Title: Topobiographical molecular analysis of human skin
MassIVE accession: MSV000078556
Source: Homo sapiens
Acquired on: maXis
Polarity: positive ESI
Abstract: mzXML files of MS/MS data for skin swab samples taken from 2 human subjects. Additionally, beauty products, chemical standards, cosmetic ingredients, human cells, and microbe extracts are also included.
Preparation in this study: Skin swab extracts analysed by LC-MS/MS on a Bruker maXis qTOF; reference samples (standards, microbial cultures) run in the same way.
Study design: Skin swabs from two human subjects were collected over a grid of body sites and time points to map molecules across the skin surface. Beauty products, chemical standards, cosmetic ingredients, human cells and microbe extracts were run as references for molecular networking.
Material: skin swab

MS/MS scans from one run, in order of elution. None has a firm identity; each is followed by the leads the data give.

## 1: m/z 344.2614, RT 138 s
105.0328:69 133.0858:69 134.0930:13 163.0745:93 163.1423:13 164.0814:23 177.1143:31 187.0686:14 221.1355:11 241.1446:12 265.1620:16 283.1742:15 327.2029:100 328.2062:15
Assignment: Best ion formula, uncertain: C22H34NO2+. A better scan would help confirm this. Much of the strong signal is not assigned to this ion.

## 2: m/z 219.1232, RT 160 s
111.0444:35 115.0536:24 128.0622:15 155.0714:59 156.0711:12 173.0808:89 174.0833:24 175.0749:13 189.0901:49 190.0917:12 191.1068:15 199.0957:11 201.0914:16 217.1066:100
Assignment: Best ion formula, uncertain: C10H19O5+. A better scan would help confirm this.

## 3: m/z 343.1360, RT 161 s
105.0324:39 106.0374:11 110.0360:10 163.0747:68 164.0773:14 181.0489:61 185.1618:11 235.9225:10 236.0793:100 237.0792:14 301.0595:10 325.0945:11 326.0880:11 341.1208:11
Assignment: Best ion formula, uncertain: C17H19N4O4+. A better scan would help confirm this.
Peak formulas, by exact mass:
236.0793 C14H10N3O+
163.0747 C10H11O2+
105.0324 C7H5O+

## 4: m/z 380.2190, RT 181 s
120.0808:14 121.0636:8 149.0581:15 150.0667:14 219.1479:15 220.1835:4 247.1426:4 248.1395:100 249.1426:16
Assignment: Best ion formula, uncertain: C19H30N3O5+.
Peak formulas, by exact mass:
247.1426 C14H19N2O2+
219.1479 C13H19N2O+
149.0581 C9H9O2+
121.0636 C8H9O+
120.0808 C8H10N+

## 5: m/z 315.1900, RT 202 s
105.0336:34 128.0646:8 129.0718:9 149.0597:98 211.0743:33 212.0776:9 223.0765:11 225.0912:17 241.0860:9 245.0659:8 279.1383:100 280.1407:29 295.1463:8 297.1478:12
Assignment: Probably not a sample metabolite as such: calcium adduct ion, CaC12H32N2O3Na+.

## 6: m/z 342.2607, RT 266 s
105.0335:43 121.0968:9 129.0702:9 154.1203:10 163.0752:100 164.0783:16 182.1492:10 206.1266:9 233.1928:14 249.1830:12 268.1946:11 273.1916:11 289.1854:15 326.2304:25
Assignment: Best ion formula, uncertain: C19H36NO4+. A better scan would help confirm this.
Peak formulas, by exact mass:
326.2304 C18H32NO4+ loss of CH4
249.1830 C16H25O2+ loss of C3H11NO2
163.0752 C10H11O2+
154.1203 C9H16NO+
129.0702 C10H9+
105.0335 C7H5O+

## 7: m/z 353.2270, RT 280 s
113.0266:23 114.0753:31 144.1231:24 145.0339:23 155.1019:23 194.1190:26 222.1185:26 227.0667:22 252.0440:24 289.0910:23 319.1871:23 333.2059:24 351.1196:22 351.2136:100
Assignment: Best ion formula, uncertain: C18H34NaO5+. Another ion of the same compound would help confirm this.

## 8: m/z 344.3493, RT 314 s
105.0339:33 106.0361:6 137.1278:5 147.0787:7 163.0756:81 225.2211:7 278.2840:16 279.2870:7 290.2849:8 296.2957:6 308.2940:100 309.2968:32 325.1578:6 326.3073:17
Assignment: Best ion formula, uncertain: C21H46NO2+. A better scan would help confirm this. Much of the strong signal is not assigned to this ion.

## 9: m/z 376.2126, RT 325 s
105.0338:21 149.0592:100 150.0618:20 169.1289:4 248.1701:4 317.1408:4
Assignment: Best ion formula, uncertain: C21H30NO5+.
Peak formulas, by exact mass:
149.0592 C9H9O2+
105.0338 C7H5O+

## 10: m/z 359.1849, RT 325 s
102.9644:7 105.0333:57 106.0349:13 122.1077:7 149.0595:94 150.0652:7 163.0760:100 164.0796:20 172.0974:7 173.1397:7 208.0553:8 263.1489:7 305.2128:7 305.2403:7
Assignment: Best ion formula, uncertain: C21H27O5+. A better scan would help confirm this.
Peak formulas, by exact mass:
163.0760 C10H11O2+
149.0595 C9H9O2+
105.0333 C7H5O+

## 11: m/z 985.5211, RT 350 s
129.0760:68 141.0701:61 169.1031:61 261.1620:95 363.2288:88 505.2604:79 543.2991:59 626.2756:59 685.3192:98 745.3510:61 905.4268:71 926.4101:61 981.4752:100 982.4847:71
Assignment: Best ion formula, uncertain: C51H78NaO17+. Another ion of the same compound would help confirm this.
Peak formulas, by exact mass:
141.0701 C11H9+

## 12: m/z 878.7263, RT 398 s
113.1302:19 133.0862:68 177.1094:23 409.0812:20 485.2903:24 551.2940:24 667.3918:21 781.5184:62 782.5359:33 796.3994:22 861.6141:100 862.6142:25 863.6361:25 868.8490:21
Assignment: Best ion formula, uncertain: C56H96NO6+. A better scan would help confirm this.

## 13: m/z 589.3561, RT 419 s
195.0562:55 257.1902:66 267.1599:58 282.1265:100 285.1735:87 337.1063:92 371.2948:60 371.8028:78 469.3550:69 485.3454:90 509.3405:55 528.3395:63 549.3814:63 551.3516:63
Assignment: Best ion formula, uncertain: C27H57O11S+. Another ion of the same compound would help confirm this.

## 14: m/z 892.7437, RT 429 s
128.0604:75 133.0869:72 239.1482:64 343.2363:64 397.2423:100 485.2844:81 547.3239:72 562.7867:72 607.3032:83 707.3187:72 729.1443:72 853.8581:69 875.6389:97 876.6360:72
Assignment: Best ion formula, uncertain: C57H98NO6+.

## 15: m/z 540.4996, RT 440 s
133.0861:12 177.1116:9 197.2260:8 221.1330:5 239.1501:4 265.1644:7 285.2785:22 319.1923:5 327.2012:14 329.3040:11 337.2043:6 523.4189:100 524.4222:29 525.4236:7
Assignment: Best ion formula, uncertain: C33H66NO4+. Much of the strong signal is not assigned to this ion.
